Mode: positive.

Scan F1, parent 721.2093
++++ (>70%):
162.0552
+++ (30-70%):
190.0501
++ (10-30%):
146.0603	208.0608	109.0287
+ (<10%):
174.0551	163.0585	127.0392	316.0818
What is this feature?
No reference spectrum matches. Formula: undetermined. Low-mass fragments fit 127.0392 C6H7O3+, 109.0287 C6H5O2+. Eluted at 2.6 min.

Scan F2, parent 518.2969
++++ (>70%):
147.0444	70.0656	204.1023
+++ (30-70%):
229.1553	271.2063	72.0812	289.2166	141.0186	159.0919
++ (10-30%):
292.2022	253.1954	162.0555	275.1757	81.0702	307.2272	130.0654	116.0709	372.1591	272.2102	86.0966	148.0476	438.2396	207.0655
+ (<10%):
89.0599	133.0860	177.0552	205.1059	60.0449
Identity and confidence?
C26H40N5O6+; most likely C26H39N5O6 as [M+H]+. No structure assigned. Likely class: Polypeptides. This scan alone may not settle the call. Eluted at 2.6 min.
Peak assignments: 438.2396 C25H32N3O4+; 307.2272 C19H31O3+; 292.2022 C16H26N3O2+; 289.2166 C19H29O2+; 275.1757 C16H23N2O2+; 271.2063 C19H27O+; 253.1954 C19H25+; 229.1553 C11H21N2O3+; 207.0655 C11H11O4+; 204.1023 C12H14NO2+; 177.0552 C10H9O3+; 162.0555 C9H8NO2+; 159.0919 C10H11N2+; 147.0444 C9H7O2+; 141.0186 C6H5O4+; 130.0654 C9H8N+; 116.0709 C5H10NO2+; 86.0966 C5H12N+; 81.0702 C6H9+; 72.0812 C4H10N+; 70.0656 C4H8N+; 60.0449 C2H6NO+
Chance of each structure for C26H39N5O6 [M+H]+: 12% CC(C)C(NC(=O)C(N)Cc1ccccc1)C(=O)NC(C(=O)N1CCCC1C(=O)NCC(=O)O)C(C)C (in silico); 88% other

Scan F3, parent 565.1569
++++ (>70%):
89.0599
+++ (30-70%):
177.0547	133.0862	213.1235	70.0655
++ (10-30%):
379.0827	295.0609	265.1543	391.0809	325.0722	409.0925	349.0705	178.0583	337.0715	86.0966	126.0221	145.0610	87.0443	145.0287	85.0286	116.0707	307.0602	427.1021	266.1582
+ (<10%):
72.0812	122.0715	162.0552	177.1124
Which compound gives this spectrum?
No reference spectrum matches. Formula: undetermined. Low-mass fragments fit 145.0610 C5H9N2O3+, 133.0862 C6H13O3+, 122.0715 C6H8N3+, 116.0707 C5H10NO2+, 89.0599 C4H9O2+, 87.0443 C4H7O2+, 86.0966 C5H12N+, 85.0286 C4H5O2+, 72.0812 C4H10N+, 70.0655 C4H8N+. Eluted at 2.6 min.

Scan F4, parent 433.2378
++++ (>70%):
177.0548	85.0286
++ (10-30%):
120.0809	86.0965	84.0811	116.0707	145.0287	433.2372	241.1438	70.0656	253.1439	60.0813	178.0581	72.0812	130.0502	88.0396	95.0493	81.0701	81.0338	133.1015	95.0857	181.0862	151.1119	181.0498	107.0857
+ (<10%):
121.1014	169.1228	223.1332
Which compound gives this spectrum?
Tentative composition C20H37N2O6S+. The call may need more than this one scan. Eluted at 2.6 min.
Peak assignments: 433.2372 C20H37N2O6S+ (precursor); 253.1439 C14H21O4+; 241.1438 C13H21O4+; 223.1332 C13H19O3+; 181.0862 C10H13O3+; 181.0498 C9H9O4+; 177.0548 C10H9O3+; 169.1228 C10H17O2+; 151.1119 C10H15O+; 145.0287 C9H5O2+; 133.1015 C10H13+; 130.0502 C5H8NO3+; 121.1014 C9H13+; 120.0809 C8H10N+; 116.0707 C5H10NO2+; 107.0857 C8H11+; 95.0857 C7H11+; 95.0493 C6H7O+; 88.0396 C3H6NO2+; 86.0965 C5H12N+; 85.0286 C4H5O2+; 84.0811 C5H10N+; 81.0701 C6H9+; 81.0338 C5H5O+; 72.0812 C4H10N+; 70.0656 C4H8N+; 60.0813 C3H10N+

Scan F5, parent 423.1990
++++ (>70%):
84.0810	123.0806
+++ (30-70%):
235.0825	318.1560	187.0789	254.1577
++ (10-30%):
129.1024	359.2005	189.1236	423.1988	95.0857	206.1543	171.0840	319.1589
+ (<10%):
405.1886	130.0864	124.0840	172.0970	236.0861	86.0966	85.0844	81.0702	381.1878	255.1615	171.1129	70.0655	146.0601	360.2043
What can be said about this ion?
C18H35N2O5S2+; most likely C18H34N2O5S2 as [M+H]+. No structure assigned. Likely class: Carboxylic acids and derivatives. Eluted at 2.6 min.
Peak assignments: 423.1988 C18H35N2O5S2+ (precursor); 405.1886 C18H33N2O4S2+; 381.1878 C16H33N2O4S2+; 359.2005 C17H31N2O4S+; 318.1560 C15H28NO2S2+; 254.1577 C14H24NOS+; 235.0825 C10H19O2S2+; 206.1543 C13H20NO+; 189.1236 C8H17N2O3+; 187.0789 C9H15O2S+; 172.0970 C8H14NO3+; 171.1129 C8H15N2O2+; 171.0840 C9H15OS+; 146.0601 C9H8NO+; 130.0864 C6H12NO2+; 129.1024 C6H13N2O+; 123.0806 C8H11O+; 95.0857 C7H11+; 86.0966 C5H12N+; 84.0810 C5H10N+; 81.0702 C6H9+; 70.0655 C4H8N+

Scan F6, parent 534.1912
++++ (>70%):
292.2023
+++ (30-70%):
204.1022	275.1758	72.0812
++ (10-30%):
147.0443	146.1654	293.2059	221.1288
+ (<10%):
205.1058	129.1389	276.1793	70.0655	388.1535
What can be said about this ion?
C25H32N3O8S+; most likely C25H31N3O8S as [M+H]+. No structure assigned. Eluted at 2.6 min.
Peak assignments: 388.1535 C16H26N3O6S+; 292.2023 C16H26N3O2+; 275.1758 C16H23N2O2+; 221.1288 C12H17N2O2+; 204.1022 C12H14NO2+; 147.0443 C9H7O2+; 146.1654 C7H20N3+; 129.1389 C7H17N2+; 72.0812 C4H10N+; 70.0655 C4H8N+

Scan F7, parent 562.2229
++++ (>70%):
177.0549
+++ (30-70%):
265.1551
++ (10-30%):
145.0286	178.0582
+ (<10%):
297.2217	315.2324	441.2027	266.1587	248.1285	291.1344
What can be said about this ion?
C27H36N3O8S+; most likely C27H35N3O8S as [M+H]+. No structure assigned. Likely class: Cinnamic acids and derivatives. Eluted at 2.6 min.
Peak assignments: 441.2027 C24H29N2O6+; 315.2324 C21H31O2+; 297.2217 C21H29O+; 291.1344 C15H19N2O4+; 265.1551 C14H21N2O3+; 248.1285 C14H18NO3+; 177.0549 C10H9O3+; 145.0286 C9H5O2+
Chance of each structure for C27H35N3O8S [M+H]+: 15% COc1cc(C=CC(=O)NCCCCNC(=O)CC(SCC(N)C(=O)O)c2ccc(O)c(OC)c2)ccc1O (in silico); 85% other

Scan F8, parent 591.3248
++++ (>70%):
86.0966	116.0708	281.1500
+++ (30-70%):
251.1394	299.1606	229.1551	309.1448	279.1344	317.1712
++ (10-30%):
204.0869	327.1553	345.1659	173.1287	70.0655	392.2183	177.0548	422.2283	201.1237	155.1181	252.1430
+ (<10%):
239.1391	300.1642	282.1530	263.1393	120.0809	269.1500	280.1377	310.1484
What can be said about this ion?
C26H47N4O11+; most likely C26H46N4O11 as [M+H]+. No structure assigned. Eluted at 2.6 min.
Peak assignments: 345.1659 C15H25N2O7+; 327.1553 C15H23N2O6+; 317.1712 C14H25N2O6+; 309.1448 C15H21N2O5+; 299.1606 C14H23N2O5+; 281.1500 C14H21N2O4+; 279.1344 C14H19N2O4+; 269.1500 C13H21N2O4+; 263.1393 C14H19N2O3+; 251.1394 C13H19N2O3+; 239.1391 C12H19N2O3+; 229.1551 C11H21N2O3+; 204.0869 C8H14NO5+; 201.1237 C9H17N2O3+; 177.0548 C10H9O3+; 173.1287 C8H17N2O2+; 155.1181 C8H15N2O+; 120.0809 C8H10N+; 116.0708 C5H10NO2+; 86.0966 C5H12N+; 70.0655 C4H8N+

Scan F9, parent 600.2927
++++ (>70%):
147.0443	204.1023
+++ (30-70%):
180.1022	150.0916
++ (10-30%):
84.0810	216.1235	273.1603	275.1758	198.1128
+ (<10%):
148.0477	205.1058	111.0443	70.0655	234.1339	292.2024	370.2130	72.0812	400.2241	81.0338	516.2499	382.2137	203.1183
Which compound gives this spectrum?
C31H42N3O9+; most likely C31H41N3O9 as [M+H]+. No structure assigned. Eluted at 2.6 min.
Peak assignments: 516.2499 C30H34N3O5+; 400.2241 C22H30N3O4+; 382.2137 C22H28N3O3+; 370.2130 C21H28N3O3+; 292.2024 C16H26N3O2+; 275.1758 C16H23N2O2+; 273.1603 C16H21N2O2+; 234.1339 C10H20NO5+; 216.1235 C10H18NO4+; 204.1023 C12H14NO2+; 203.1183 C12H15N2O+; 198.1128 C10H16NO3+; 180.1022 C10H14NO2+; 150.0916 C9H12NO+; 147.0443 C9H7O2+; 111.0443 C6H7O2+; 84.0810 C5H10N+; 81.0338 C5H5O+; 72.0812 C4H10N+; 70.0655 C4H8N+

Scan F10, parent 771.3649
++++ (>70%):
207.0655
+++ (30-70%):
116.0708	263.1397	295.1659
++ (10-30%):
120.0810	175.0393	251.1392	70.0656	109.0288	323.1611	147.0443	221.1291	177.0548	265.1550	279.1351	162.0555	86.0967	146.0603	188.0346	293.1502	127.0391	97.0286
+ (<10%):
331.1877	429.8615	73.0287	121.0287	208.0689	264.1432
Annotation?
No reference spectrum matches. Formula: undetermined. Low-mass fragments fit 127.0391 C6H7O3+, 120.0810 C8H10N+, 116.0708 C5H10NO2+, 109.0288 C6H5O2+, 97.0286 C5H5O2+, 86.0967 C5H12N+, 73.0287 C3H5O2+, 70.0656 C4H8N+. Eluted at 2.6 min.

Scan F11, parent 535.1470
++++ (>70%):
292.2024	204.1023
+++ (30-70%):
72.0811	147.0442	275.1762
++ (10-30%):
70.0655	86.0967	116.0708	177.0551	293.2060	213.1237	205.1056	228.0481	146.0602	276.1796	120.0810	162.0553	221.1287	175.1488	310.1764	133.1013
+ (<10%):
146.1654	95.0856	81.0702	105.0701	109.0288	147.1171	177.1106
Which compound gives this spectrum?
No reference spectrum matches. Candidate ion formulas, none certain: C18H27N6O11S+ (score 0.13, explains 100%). Low-mass fragments fit 147.1171 C11H15+, 146.1654 C7H20N3+, 133.1013 C10H13+, 120.0810 C8H10N+, 116.0708 C5H10NO2+, 109.0288 C6H5O2+, 105.0701 C8H9+, 95.0856 C7H11+, 86.0967 C5H12N+, 81.0702 C6H9+, 72.0811 C4H10N+, 70.0655 C4H8N+. Eluted at 2.6 min.

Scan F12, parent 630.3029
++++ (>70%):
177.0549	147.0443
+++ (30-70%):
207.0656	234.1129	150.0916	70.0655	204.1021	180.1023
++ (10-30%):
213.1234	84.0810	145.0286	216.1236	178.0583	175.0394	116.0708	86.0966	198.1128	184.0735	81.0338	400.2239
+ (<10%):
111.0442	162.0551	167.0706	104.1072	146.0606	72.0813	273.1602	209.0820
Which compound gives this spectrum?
C32H44N3O10+; most likely C32H43N3O10 as [M+H]+. No structure assigned. This scan alone may not settle the call. Eluted at 2.6 min.
Peak assignments: 400.2239 C22H30N3O4+; 273.1602 C16H21N2O2+; 234.1129 C13H16NO3+; 216.1236 C10H18NO4+; 213.1234 C10H17N2O3+; 209.0820 C11H13O4+; 207.0656 C11H11O4+; 204.1021 C12H14NO2+; 198.1128 C10H16NO3+; 184.0735 C9H12O4+•; 180.1023 C10H14NO2+; 177.0549 C10H9O3+; 175.0394 C10H7O3+; 167.0706 C9H11O3+; 162.0551 C9H8NO2+; 150.0916 C9H12NO+; 147.0443 C9H7O2+; 146.0606 C9H8NO+; 145.0286 C9H5O2+; 116.0708 C5H10NO2+; 111.0442 C6H7O2+; 104.1072 C5H14NO+; 86.0966 C5H12N+; 84.0810 C5H10N+; 81.0338 C5H5O+; 72.0813 C4H10N+; 70.0655 C4H8N+

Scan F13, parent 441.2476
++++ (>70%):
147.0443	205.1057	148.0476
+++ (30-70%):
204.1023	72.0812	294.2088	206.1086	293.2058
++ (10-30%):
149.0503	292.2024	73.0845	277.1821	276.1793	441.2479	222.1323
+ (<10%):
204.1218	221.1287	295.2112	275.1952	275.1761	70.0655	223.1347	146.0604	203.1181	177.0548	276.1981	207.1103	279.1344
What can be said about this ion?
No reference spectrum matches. Formula: undetermined. Low-mass fragments fit 72.0812 C4H10N+, 70.0655 C4H8N+. Eluted at 2.7 min.

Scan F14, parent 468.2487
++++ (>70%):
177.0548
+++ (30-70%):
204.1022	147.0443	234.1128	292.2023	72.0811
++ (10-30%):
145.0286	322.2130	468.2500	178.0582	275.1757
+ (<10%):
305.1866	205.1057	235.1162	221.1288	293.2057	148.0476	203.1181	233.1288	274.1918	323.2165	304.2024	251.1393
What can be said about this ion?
[M+H]+ of C26H33N3O5; a weak lead is COc1cc(C=CC(=O)NCCCCN(CCCN)C(=O)C=Cc2ccc(O)cc2)ccc1O or something close to it. Likely class: Cinnamic acids and derivatives. Eluted at 2.7 min.
Peak assignments: 468.2500 C26H34N3O5+ (precursor); 322.2130 C17H28N3O3+; 305.1866 C17H25N2O3+; 304.2024 C17H26N3O2+; 292.2023 C16H26N3O2+; 275.1757 C16H23N2O2+; 274.1918 C16H24N3O+; 251.1393 C13H19N2O3+; 234.1128 C13H16NO3+; 233.1288 C13H17N2O2+; 221.1288 C12H17N2O2+; 204.1022 C12H14NO2+; 203.1181 C12H15N2O+; 177.0548 C10H9O3+; 147.0443 C9H7O2+; 145.0286 C9H5O2+; 72.0811 C4H10N+
Chance of each structure for C26H33N3O5 [M+H]+: 12% COc1cc(C=CC(=O)NCCCCN(CCCN)C(=O)C=Cc2ccc(O)cc2)ccc1O; 11% COc1cc(C=CC(=O)NCCCCNCCCNC(=O)C=Cc2ccc(O)cc2)ccc1O; 10% COc1cc(C=CC(=O)N(CCCCN)CCCNC(=O)C=Cc2ccc(O)cc2)ccc1O; 5% COc1cc(C=CC(=O)NCCCNCCCCNC(=O)C=Cc2ccc(O)cc2)ccc1O; 62% other

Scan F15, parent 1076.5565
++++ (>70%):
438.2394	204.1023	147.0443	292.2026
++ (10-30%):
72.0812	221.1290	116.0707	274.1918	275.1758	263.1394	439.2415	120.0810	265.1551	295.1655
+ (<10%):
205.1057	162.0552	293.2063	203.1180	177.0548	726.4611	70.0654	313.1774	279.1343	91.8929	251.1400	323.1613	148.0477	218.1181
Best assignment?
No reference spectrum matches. Formula: undetermined. Low-mass fragments fit 120.0810 C8H10N+, 116.0707 C5H10NO2+, 72.0812 C4H10N+, 70.0654 C4H8N+. Eluted at 2.7 min.

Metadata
Sample origin: Mus musculus
Acquired on: Q Exactive
Material: feces
Method: C18 positive mode DDA Q Exactive
Data set: Maternal Infant Mouse Antibiotics
